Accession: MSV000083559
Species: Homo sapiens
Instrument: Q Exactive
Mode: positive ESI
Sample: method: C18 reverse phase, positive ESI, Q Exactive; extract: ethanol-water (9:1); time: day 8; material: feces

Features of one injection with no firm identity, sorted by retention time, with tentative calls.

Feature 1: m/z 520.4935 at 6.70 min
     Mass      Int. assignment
  89.0598       999
 133.0859       359
 195.1224       298 C8H19O5+
  71.0859       261  C5H11+
  57.0704       229   C4H9+
  85.1014       142  C6H13+
 503.4673       141 C30H63O5+ (loss of NH3)
 177.1122       114
 504.4700        37
  97.1015        33
  87.0441        27
  83.0860        24
 437.6845        24
 241.0367        22
 403.3261        21
  59.0607        21
  64.9779        21
Assignment: Tentatively 2-[2-[2-(2-docosoxyethoxy)ethoxy]ethoxy]ethanol, CCCCCCCCCCCCCCCCCCCCCCOCCOCCOCCOCCO or a related isomer (C30H62O5, [M+NH4]+). Confidence 0.58.
Candidates for C30H62O5 [M+NH4]+, with the chance of each: 2-[2-[2-(2-docosoxyethoxy)ethoxy]ethoxy]ethanol, CCCCCCCCCCCCCCCCCCCCCCOCCOCCOCCOCCO: 58% | none of these: 42%

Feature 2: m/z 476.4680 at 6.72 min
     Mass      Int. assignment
  89.0598       999
 151.0967       571 C6H15O4+
 133.0859       315
  71.0858       235  C5H11+
  57.0703       197   C4H9+
  85.1013       106  C6H13+
  83.0858        31
 460.4449        31
 107.0703        31
 459.4391        26
 152.1005        23
 447.3466        21
  99.1167        19
  97.1010        17
 134.0899        17
 343.6520        17
  90.0628        16
 111.1169        16
Assignment: Tentatively 2-[2-(2-docosoxyethoxy)ethoxy]ethanol, CCCCCCCCCCCCCCCCCCCCCCOCCOCCOCCO or a related isomer (C28H58O4, [M+NH4]+). Confidence 0.67.
Candidates for C28H58O4 [M+NH4]+, with the chance of each: 2-[2-(2-docosoxyethoxy)ethoxy]ethanol, CCCCCCCCCCCCCCCCCCCCCCOCCOCCOCCO: 67% | 1-[2-[2-(2-undecoxyethoxy)ethoxy]ethoxy]undecane, CCCCCCCCCCCOCCOCCOCCOCCCCCCCCCCC: 4% | none of these: 29%

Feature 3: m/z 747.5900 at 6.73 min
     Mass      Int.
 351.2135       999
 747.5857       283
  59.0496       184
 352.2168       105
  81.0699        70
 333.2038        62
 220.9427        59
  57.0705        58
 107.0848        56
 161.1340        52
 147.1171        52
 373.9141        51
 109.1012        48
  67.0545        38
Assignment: Low-mass fragments fit 147.1171 C11H15+, 81.0699 C6H9+, 59.0496 C3H7O+, 57.0705 C4H9+. Formula: undetermined. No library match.

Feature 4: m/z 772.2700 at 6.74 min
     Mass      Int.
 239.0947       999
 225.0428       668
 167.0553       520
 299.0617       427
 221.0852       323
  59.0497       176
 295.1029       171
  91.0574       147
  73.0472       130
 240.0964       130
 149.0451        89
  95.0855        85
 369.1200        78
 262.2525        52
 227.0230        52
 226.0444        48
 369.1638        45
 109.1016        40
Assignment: Likely siloxane background ion. Confidence 0.95.

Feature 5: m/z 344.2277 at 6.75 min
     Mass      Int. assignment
  89.0598       999 C4H9O2+
 133.0859       582 C6H13O3+
 327.2016       312 C14H31O8+ (loss of NH3)
 163.0755       237 C10H11O2+ (loss of C4H23NO6)
 105.0334       158  C7H5O+
 177.1119       148 C8H17O4+ (loss of C6H17NO4)
 107.9671        34
 283.1754        31
  90.0633        30
  87.0444        27
 328.2065        23
 134.0895        21
 164.0781        18
 190.8866        15
 295.8547        15
 277.8520        14
 132.0446        14
  85.0284        14
Assignment: [M+NH4]+ of C14H30O8, probably heptaethylene glycol, OCCOCCOCCOCCOCCOCCOCCO. Class: Organooxygen compounds. Confidence 0.87.
Candidates for C14H30O8 [M+NH4]+, with the chance of each: heptaethylene glycol, OCCOCCOCCOCCOCCOCCOCCO: 87% | none of these: 13%

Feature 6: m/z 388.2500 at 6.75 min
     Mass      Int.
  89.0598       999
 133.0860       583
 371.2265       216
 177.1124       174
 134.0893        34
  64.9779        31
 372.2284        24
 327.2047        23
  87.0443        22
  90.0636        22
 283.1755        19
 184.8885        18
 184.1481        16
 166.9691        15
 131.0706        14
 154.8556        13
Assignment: Low-mass fragments fit 89.0598 C4H9O2+. Tentative formulas, best first: C20H38NO4S+, score 0.34. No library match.

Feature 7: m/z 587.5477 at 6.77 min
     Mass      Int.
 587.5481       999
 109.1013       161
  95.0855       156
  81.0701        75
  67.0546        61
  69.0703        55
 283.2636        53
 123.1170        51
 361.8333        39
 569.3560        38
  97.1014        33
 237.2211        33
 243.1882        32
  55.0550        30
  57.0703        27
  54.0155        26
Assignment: Low-mass fragments fit 123.1170 C9H15+, 109.1013 C8H13+, 97.1014 C7H13+, 95.0855 C7H11+, 81.0701 C6H9+, 69.0703 C5H9+, 67.0546 C5H7+, 57.0703 C4H9+, 55.0550 C4H7+. Tentative formulas, best first: C38H71N2O2+, score 0.23. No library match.

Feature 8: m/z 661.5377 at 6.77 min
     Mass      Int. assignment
 661.5374       999 C39H74NaO6+ precursor
  59.0497       563  C3H7O+
 117.0912       116 C6H13O2+
 251.1262       112
  57.0340       104  C3H5O+
  87.0442        92 C4H7O2+
  59.0610        74
  99.0807        44 C6H11O+
 323.2567        42
  81.0703        39   C6H9+
 115.0754        35 C6H11O2+
 175.1333        32 C9H19O3+
 108.0851        28
  83.0855        26  C6H11+
 109.1011        24  C8H13+
 625.7816        24
 299.8866        23
 288.7613        23
Assignment: Tentative composition C39H74NaO6+.

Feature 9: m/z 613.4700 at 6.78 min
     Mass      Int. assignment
 411.3622       999 C29H47O+
 412.3653       270
  81.0701       142   C6H9+
 313.2745        85 C19H37O3+
  87.0441        75 C4H7O2+
  95.0857        65  C7H11+
 397.3465        61 C28H45O+
  59.0496        54  C3H7O+
  57.0705        50   C4H9+
 339.2888        48 C21H39O3+
  71.0858        44  C5H11+
  69.0701        40
  89.0601        36
  83.0856        22
 157.1015        21
  85.1013        20
  97.1013        19
 309.2769        17
Assignment: Tentative composition C36H61N4O4+. Confidence 0.55.

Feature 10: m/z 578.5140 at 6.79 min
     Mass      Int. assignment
  95.0855       999  C7H11+
  81.0700       745   C6H9+
 109.1013       628  C8H13+
  67.0547       623   C5H7+
 279.2314       506
 123.1171       444  C9H15+
  97.1014       432  C7H13+
  69.0702       363   C5H9+
  83.0857       332  C6H11+
  87.0442       239 C4H7O2+
 121.1013       115  C9H13+
 135.1170       113 C10H15+
 107.0855       112  C8H11+
  57.0704       104   C4H9+
  59.0497       103  C3H7O+
 137.1319       100 C10H17+
 163.1478        94 C12H19+
 179.1425        92 C12H19O+
Assignment: Tentatively the lipid Cer 34:0;O3 (C34H69NO4, [M+Na]+). This ion alone may not settle the call. Confidence 0.67.

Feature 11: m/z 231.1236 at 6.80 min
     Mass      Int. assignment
 231.1234       999 C12H15N4O+ precursor
 150.0662       413 C7H8N3O+ (loss of C5H7N)
 148.0870       217 C8H10N3+ (loss of C4H5NO)
  83.0606       209 C4H7N2+ (loss of C8H8N2O)
 190.0968       208 C10H12N3O+ (loss of C2H3N)
 149.0712       189 C8H9N2O+ (loss of C4H6N2)
 162.9980       168
  87.9771       161
 104.0083       137
 189.1134       125 C10H13N4+ (loss of C2H2O)
 107.0606       109 C6H7N2+ (loss of C6H8N2O)
 165.9623        97
  90.9767        83
 121.9727        74
  82.0652        39 C5H8N+ (loss of C7H7N3O)
 167.9616        34
 190.0585        32
 184.8885        31
Assignment: The ion is C12H15N4O+. This scan alone may not settle the call. Confidence 0.95.

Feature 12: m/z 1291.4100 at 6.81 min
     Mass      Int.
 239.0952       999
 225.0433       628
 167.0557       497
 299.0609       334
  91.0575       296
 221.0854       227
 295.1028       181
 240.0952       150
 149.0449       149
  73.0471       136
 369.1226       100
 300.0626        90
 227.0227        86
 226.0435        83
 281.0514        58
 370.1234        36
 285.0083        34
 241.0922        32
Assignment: Likely siloxane background ion. Confidence 0.95.

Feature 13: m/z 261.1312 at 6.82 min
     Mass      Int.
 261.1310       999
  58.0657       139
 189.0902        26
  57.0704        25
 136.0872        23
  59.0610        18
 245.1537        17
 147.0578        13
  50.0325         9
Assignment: Tentative composition C10H22NaO6+. This ion alone may not settle the call.

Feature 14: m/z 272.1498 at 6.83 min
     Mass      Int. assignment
 272.1504       999 C14H18N5O+ precursor
 230.1407       517 C12H16N5+ (loss of C2H2O)
 231.1244       288 C12H15N4O+ (loss of C2H3N)
 232.0695       278
 162.9978        67
 231.1437        61
 135.0029        57
 149.0711        54 C8H9N2O+ (loss of C6H9N3)
 124.0871        49 C6H10N3+ (loss of C8H8N2O)
 148.0869        49 C8H10N3+ (loss of C6H8N2O)
 232.1277        22
 189.1136        18
 231.0881        16
 232.1060        15
 230.0911        13
 184.8882        12
  53.9294         9
Assignment: Tentative composition C14H18N5O+. This ion alone may not settle the call. Confidence 0.84.

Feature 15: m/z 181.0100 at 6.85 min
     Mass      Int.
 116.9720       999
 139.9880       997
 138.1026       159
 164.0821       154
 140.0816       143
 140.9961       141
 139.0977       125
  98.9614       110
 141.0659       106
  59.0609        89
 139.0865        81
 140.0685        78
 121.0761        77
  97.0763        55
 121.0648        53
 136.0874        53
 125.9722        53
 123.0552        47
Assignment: Formula: undetermined. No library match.

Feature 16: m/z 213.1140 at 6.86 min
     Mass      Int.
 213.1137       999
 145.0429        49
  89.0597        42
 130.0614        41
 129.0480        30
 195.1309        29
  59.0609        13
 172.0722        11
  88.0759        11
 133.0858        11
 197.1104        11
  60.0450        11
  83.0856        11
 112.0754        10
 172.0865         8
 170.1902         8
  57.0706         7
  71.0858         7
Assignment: Low-mass fragments fit 172.0865 C10H10N3+, 89.0597 C4H9O2+, 83.0856 C6H11+, 71.0858 C5H11+, 59.0609 C2H7N2+, 57.0706 C4H9+. Formula: undetermined. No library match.

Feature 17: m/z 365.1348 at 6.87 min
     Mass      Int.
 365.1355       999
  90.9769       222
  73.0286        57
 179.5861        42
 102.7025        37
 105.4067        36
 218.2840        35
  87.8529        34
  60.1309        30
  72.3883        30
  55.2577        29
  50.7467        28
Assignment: Tentative composition C20H22NaO5+. This ion alone may not settle the call.

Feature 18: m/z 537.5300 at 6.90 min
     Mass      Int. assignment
 282.2783       999 C18H36NO+
 264.2685       491 C18H34N+
 281.2949       309 C18H37N2+
 299.3053       252 C18H39N2O+
 283.2828       177
 537.5353        54 C34H69N2O2+ precursor
 252.2678        30
 300.3073        20
 256.2644        19
 520.5106        17
  78.8832        17
 151.9005        15
 205.2103        15
  81.0701        15
 252.1178        15
 153.1033        14
  71.0247        13
  53.9196        12
Assignment: Tentative composition C34H69N2O2+. Confidence 0.63.
Candidates for C34H68N2O2 [M+H]+, with the chance of each: N-[2-(hexadecanoylamino)ethyl]hexadecanamide, CCCCCCCCCCCCCCCC(=O)NCCNC(=O)CCCCCCCCCCCCCCC: 33% | N-(2-aminoethyl)-N-hexadecanoylhexadecanamide, CCCCCCCCCCCCCCCC(=O)N(CCN)C(=O)CCCCCCCCCCCCCCC: 4% | none of these: 63%

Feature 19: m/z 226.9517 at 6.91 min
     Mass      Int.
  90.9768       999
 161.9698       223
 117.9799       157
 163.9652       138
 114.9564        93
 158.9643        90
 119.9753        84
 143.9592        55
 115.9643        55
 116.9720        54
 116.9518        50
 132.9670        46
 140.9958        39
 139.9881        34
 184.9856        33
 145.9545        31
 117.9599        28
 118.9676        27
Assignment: Likely inorganic or metal-containing ion. Confidence 0.80.

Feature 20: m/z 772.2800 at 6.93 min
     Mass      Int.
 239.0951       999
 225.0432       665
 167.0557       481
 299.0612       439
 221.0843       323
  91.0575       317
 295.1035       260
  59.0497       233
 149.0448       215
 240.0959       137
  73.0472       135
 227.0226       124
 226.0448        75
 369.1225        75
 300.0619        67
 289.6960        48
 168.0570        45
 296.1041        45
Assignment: Likely siloxane background ion. Confidence 0.95.

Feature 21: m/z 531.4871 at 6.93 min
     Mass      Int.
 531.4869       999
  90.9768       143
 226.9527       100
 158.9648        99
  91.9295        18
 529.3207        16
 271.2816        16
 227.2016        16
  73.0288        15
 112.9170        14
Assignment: The ion is C32H64N2NaO2+. This ion alone may not settle the call.

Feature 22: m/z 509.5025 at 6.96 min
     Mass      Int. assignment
 254.2474       999 C16H32NO+
 282.2782       877 C18H36NO+
 253.2637       330 C16H33N2+
 281.2949       279 C18H37N2+
 271.2747       226 C16H35N2O+
 299.3054       222 C18H39N2O+
 283.2826       196
 255.2514       167
 509.5040       141 C32H65N2O2+ precursor
 226.2162       129 C14H28NO+
  89.0598        72
 310.3102        71 C20H40NO+ (loss of C12H25NO)
 264.2691        37
 243.2438        31
  73.0288        28
 133.0859        26
 300.3061        23
  90.9768        23
Assignment: Likely N-[2-(tetradecanoylamino)ethyl]hexadecanamide, CCCCCCCCCCCCCCCC(=O)NCCNC(=O)CCCCCCCCCCCCC or a close isomer (C32H64N2O2, [M+H]+). Confidence 0.78.
Candidates for C32H64N2O2 [M+H]+, with the chance of each: N-[2-(tetradecanoylamino)ethyl]hexadecanamide, CCCCCCCCCCCCCCCC(=O)NCCNC(=O)CCCCCCCCCCCCC: 78% | none of these: 22%

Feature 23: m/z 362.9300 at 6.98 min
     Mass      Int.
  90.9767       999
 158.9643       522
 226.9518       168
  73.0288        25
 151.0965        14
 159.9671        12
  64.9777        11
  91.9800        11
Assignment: Reads as salt cluster ion (C2H9O10SNa6+). Confidence 0.97.

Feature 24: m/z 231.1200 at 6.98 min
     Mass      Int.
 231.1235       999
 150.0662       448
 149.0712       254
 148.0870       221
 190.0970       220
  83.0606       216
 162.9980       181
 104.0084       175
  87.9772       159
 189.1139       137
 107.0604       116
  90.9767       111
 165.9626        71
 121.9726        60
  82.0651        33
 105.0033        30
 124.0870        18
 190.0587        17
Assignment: Low-mass fragments fit 107.0604 C6H7N2+, 83.0606 C4H7N2+, 82.0651 C5H8N+. Formula: undetermined. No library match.

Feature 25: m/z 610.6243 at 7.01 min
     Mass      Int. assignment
 282.2786       999 C18H36NO+
 310.3089       861 C20H40NO+
 309.3265       363 C20H41N2+
 565.5697       332 C36H73N2O2+ (loss of C2H7N)
 281.2950       324 C18H37N2+
 299.3055       266 C18H39N2O+
 327.3369       243 C20H43N2O+
 283.2854       161
 311.3142       132
 566.5687       100
 592.6028        97
 355.0703        82
 239.0958        75
  95.0857        72  C7H11+
  67.0547        70   C5H7+
  91.0575        70
  81.0700        44   C6H9+
  97.1011        43  C7H13+
Assignment: Tentative composition C38H80N3O2+. This ion alone may not settle the call. Confidence 0.63.
